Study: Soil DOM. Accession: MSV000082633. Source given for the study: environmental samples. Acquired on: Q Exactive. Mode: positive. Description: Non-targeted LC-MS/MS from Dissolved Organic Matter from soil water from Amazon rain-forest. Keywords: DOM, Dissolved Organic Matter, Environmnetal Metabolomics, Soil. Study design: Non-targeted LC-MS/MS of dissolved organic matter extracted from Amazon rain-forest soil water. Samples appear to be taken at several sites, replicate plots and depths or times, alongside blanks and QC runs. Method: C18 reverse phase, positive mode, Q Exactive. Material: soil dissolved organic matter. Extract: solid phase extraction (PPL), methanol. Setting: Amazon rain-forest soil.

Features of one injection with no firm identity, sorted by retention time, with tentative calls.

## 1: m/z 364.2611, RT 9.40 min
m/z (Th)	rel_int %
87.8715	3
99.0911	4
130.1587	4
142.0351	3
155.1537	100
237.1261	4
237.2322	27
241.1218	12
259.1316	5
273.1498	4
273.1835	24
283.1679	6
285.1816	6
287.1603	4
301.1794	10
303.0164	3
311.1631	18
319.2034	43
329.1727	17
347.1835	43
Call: Neutral losses: C2H7N to 319.2034. Low-mass fragments fit 155.1537 C9H19N2+.

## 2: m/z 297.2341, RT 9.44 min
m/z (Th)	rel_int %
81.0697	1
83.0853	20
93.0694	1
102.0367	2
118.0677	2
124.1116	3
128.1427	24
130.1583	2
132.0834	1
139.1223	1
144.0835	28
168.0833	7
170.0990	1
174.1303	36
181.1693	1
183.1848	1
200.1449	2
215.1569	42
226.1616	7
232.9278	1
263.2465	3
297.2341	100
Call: Candidate ion formulas, none certain: C17H33N2S+, score 0.46. Low-mass fragments fit 128.1427 C8H18N+, 124.1116 C8H14N+, 83.0853 C6H11+.

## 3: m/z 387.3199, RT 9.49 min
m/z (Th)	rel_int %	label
93.0699	3
95.0847	4
115.0861	100	C5H11N2O+
116.0702	11	C5H10NO2+
141.0654	3
232.8679	3
327.1922	3
351.3000	5	C21H39N2O2+ (loss of 2 H2O)
355.1512	6
369.3110	9
374.1609	3
387.3228	4	precursor
Call: [M+H]+ of C21H42N2O4; a weak lead is 3-hydroxyhexadecanoyl ornithine, CCCCCCCCCCCCCC(O)CC(=O)NC(CCCN)C(=O)O or something close to it. Estimated probability 0.61.
Ranked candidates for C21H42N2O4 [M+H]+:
3-hydroxyhexadecanoyl ornithine, CCCCCCCCCCCCCC(O)CC(=O)NC(CCCN)C(=O)O, p=0.61
other, p=0.39

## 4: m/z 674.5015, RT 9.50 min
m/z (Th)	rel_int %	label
76.0414	2
82.9096	2
90.0493	2
101.0958	3
115.0754	12	C6H11O2+
117.0904	100	C6H13O2+
175.1318	35	C9H19O3+
220.0997	2
233.1746	12	C12H25O4+
507.3737	2
628.6628	3
Call: [M+NH4]+ of C33H68O12, probably PPG (11), CC(O)COC(C)COC(C)COC(C)COC(C)COC(C)COC(C)COC(C)COC(C)COC(C)COC(C)CO. Class: Organooxygen compounds. Estimated probability 0.70.
Ranked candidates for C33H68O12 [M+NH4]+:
PPG (11), CC(O)COC(C)COC(C)COC(C)COC(C)COC(C)COC(C)COC(C)COC(C)COC(C)COC(C)CO, p=0.70
other, p=0.30

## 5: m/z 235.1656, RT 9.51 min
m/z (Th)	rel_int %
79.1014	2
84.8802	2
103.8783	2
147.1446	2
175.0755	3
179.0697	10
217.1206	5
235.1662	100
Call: The ion is C13H24NaO2+. Another ion of the same compound would help confirm this.

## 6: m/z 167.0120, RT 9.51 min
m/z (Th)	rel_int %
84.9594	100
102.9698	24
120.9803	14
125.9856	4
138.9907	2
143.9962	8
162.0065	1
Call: Likely inorganic or metal-containing ion. Estimated probability 0.80.

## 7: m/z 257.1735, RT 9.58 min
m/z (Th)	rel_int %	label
81.0696	15	C6H9+
83.0853	7	C6H11+
93.0695	6	C7H9+
95.0851	23	C7H11+
97.1007	6	C7H13+
105.0693	8	C8H9+
107.0851	5	C8H11+
119.0850	12	C9H11+
121.1007	8	C9H13+
123.0797	9	C8H11O+
133.1003	10	C10H13+
135.1163	7	C10H15+
137.1317	9	C10H17+
147.1160	6	C11H15+
161.1318	59	C12H17+ (loss of C2H8O4)
171.1160	13	C13H15+ (loss of CH10O4)
179.1421	33	C12H19O+ (loss of C2H6O3)
189.1264	22	C13H17O+ (loss of CH8O3)
207.1372	15	C13H19O2+ (loss of CH6O2)
225.1470	8	C13H21O3+ (loss of CH4O)
240.0953	11
243.1578	100	C13H23O4+ (loss of CH2)
Call: A weak lead: FA 13:2;O2 methyl ester, C14H24O4, [M+H]+. Estimated probability 0.56.

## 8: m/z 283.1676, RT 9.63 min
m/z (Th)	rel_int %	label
81.0696	6	C6H9+
83.0853	2
93.0694	3
95.0851	8	C7H11+
97.0646	3
107.0850	3
109.1006	10	C8H13+
117.0693	12	C9H9+
119.0850	2
121.1006	6	C9H13+
122.0719	2
133.1007	5	C10H13+
135.1160	3
137.0955	66	C9H13O+
145.0641	100	C10H9O+
145.1005	2
159.1163	2
183.1007	7
209.1154	3
215.1788	6
251.1994	10
283.1674	22	precursor
Call: Ion C19H23O2+, likely [M+H]+ of C19H22O2; structure open. Estimated probability 0.88.

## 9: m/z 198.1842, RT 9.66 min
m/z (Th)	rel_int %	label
86.0597	13	C4H8NO+
91.0538	18	C7H7+
97.1007	1
106.0648	1
115.9634	1
181.1004	1
198.1843	100	precursor
Call: A weak lead: FA 11:1 amide of methylamine, C12H23NO, [M+H]+. Estimated probability 0.52.

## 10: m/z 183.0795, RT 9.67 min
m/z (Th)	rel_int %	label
90.9473	5
95.0488	2
105.0330	100	C7H5O+ benzoyl
106.9421	1
108.9577	1
113.9632	21
118.9666	1
130.9656	1
131.9736	11
141.9578	7
148.9761	2
154.9896	2
159.9683	6
183.0796	20	precursor
Call: [M+H]+ of C13H10O, probably Benzophenone, O=C(c1ccccc1)c1ccccc1. Class: Benzene and substituted derivatives. Estimated probability 0.80.
Ranked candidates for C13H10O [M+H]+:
Benzophenone, O=C(c1ccccc1)c1ccccc1, p=0.80
other, p=0.20

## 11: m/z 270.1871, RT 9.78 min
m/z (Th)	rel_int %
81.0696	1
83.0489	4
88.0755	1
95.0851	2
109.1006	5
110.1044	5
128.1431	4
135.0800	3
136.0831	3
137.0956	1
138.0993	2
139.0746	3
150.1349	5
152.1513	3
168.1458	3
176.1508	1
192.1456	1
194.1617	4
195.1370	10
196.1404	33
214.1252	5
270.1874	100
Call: Neutral losses: C4H8 to 214.1252. Low-mass fragments fit 128.1431 C8H18N+, 109.1006 C8H13+, 83.0489 C5H7O+.

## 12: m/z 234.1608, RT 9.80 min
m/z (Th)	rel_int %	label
81.0697	9	C6H9+
83.0853	22	C6H11+
91.0539	5
95.0854	5	C7H11+
97.1008	27	C7H13+
100.0750	10	C5H10NO+
111.0795	8	C7H11O+
114.0907	7	C6H12NO+
121.1008	10	C9H13+
125.0952	7	C8H13O+
135.1162	5
163.1473	26
181.1587	21
198.1844	23	C12H24NO+ (loss of HCl)
234.1614	100	precursor
Call: [M+H]+ of C12H24ClNO; a weak lead is 12-chlorododecanamide, NC(=O)CCCCCCCCCCCCl or something close to it. Estimated probability 0.64.
Ranked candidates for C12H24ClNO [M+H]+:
12-chlorododecanamide, NC(=O)CCCCCCCCCCCCl, p=0.64
other, p=0.36

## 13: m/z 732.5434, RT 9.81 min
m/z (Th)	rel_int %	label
101.0956	5	C6H13O+
115.0749	18	C6H11O2+
117.0904	100	C6H13O2+
175.1319	36	C9H19O3+
194.9089	2
233.1738	13	C12H25O4+
297.9014	3
553.1024	3
576.7222	3
623.8209	3
Call: [M+NH4]+ of C36H74O13, probably PPG (12), CC(O)COC(C)COC(C)COC(C)COC(C)COC(C)COC(C)COC(C)COC(C)COC(C)COC(C)COC(C)CO. Class: Organooxygen compounds. Estimated probability 0.88.
Ranked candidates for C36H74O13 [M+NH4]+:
PPG (12), CC(O)COC(C)COC(C)COC(C)COC(C)COC(C)COC(C)COC(C)COC(C)COC(C)COC(C)COC(C)CO, p=0.88
other, p=0.12

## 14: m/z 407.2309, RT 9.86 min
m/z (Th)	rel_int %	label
134.0958	27	C9H12N+
148.0749	6	C9H10NO+
148.1112	9	C10H14N+
158.0961	2	C11H12N+
174.1270	7	C12H16N+
227.1297	2
257.1161	2	C16H17O3+
275.1165	2	C18H15N2O+
286.1089	2
291.1469	2
295.1184	3	C18H17NO3+•
301.1323	9
304.1186	5	C19H16N2O2+•
314.1725	7
319.1424	13	C20H19N2O2+ (loss of C5H12O)
323.1741	2	C20H23N2O2+ (loss of C5H8O)
333.1574	4	C21H21N2O2+ (loss of C4H10O)
345.1581	2	C22H21N2O2+ (loss of C3H10O)
351.1687	18	C21H23N2O3+ (loss of C4H8)
375.2047	4	C24H27N2O2+ (loss of CH4O)
377.1862	3
407.2312	100	precursor
Call: Ion C25H31N2O3+, likely [M+H]+ of C25H30N2O3; structure open. Estimated probability 0.82.

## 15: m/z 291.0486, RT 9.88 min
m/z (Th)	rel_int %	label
85.1008	2
91.0535	1
103.0541	2
121.0096	1
167.9731	1
169.9885	2
170.9923	2
192.9381	1
224.0468	2
226.0438	2
231.1370	1
237.0559	9
239.0504	7
239.7886	1
240.0594	1
249.1835	1
271.0418	2
273.0382	100	C14H9O6+ (loss of H2O)
273.1836	1
291.0493	2	precursor
Call: Tentative composition C14H11O7+. Estimated probability 0.66.

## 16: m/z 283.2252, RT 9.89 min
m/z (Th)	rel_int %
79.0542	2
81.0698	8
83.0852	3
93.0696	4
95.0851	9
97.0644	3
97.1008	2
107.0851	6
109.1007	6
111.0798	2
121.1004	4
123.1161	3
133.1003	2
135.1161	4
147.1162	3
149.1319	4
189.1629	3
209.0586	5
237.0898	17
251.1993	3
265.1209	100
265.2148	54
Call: The ion is C17H31O3+. Much of the strong signal is not assigned to this ion.

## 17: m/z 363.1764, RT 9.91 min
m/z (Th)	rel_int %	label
81.0697	5	C6H9+
91.0544	5	C7H7+
121.1007	5	C9H13+
158.0465	4
167.0309	100	C6H8NaO4+
198.9716	4
288.9675	5
363.1747	18	precursor
Call: Tentative composition C18H28NaO6+. Estimated probability 0.84.
Ranked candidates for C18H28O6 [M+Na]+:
[3-(1,1-diethoxyheptyl)-2-hydroxyphenyl] hydrogen carbonate, CCCCCCC(OCC)(OCC)c1cccc(OC(=O)O)c1O, p=0.14
OC1OC2COC3(CCCCC3)OC2C2OC3(CCCCC3)OC12, p=0.08
OC1C2OC3(CCCCC3)OC2C(O)C2OC3(CCCCC3)OC12, p=0.05
OC1C(O)C2OC3(CCCCC3)OC2C2OC3(CCCCC3)OC12, p=0.04
other, p=0.69

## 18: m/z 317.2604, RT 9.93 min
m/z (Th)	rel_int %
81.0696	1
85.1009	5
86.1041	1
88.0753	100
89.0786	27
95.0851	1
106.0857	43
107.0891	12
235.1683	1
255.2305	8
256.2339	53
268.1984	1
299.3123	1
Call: Low-mass fragments fit 106.0857 C4H12NO2+, 88.0753 C4H10NO+.

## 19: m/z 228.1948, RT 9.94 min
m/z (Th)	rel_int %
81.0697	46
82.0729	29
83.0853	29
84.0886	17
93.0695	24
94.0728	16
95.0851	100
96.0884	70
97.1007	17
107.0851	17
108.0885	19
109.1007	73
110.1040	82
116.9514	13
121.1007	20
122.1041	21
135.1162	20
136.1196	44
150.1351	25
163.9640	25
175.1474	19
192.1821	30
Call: Low-mass fragments fit 109.1007 C8H13+, 97.1007 C7H13+, 95.0851 C7H11+, 83.0853 C6H11+, 81.0697 C6H9+.

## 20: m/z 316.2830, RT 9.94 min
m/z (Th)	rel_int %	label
85.1008	8	C6H13+
88.0753	100	C4H10NO+
106.0857	96	C4H12NO2+
255.2304	31	C16H31O2+ (loss of C2H7NO)
298.3083	3
316.2847	23	precursor
Call: [M+H]+ of C18H37NO3; probably N,N-bis(2-hydroxyethyl)tetradecanamide, CCCCCCCCCCCCCC(=O)N(CCO)CCO or a near isomer. Class: Fatty Acyls. Estimated probability 0.73.
Ranked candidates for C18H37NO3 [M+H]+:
N,N-bis(2-hydroxyethyl)tetradecanamide, CCCCCCCCCCCCCC(=O)N(CCO)CCO, p=0.73
other, p=0.27

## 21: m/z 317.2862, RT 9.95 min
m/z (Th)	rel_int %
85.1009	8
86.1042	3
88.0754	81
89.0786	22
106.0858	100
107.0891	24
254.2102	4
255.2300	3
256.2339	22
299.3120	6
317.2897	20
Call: Tentative composition C18H38NO3+. The selected precursor is its M+1 isotope peak. Estimated probability 0.77.

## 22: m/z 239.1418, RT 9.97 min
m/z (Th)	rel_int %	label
81.0698	1	C6H9+
83.0851	1	C6H11+
85.0645	1	C5H9O+
89.0594	1
91.0539	2	C7H7+
93.0694	1	C7H9+
95.0851	2	C7H11+
97.1007	1	C7H13+
99.0800	1	C6H11O+
105.0696	1	C8H9+
107.0850	1	C8H11+
109.1009	2	C8H13+
119.0850	1	C9H11+
130.1586	1
133.1006	1	C10H13+
157.1694	11
169.1002	1	C13H13+ (loss of C4H6O)
197.0960	4	C14H13O+ (loss of C3H6)
198.1848	1
206.1083	2	C16H14+•
224.1185	3	C16H16O+•
239.1420	100	precursor
Call: Tentative composition C17H19O+. Estimated probability 0.51.
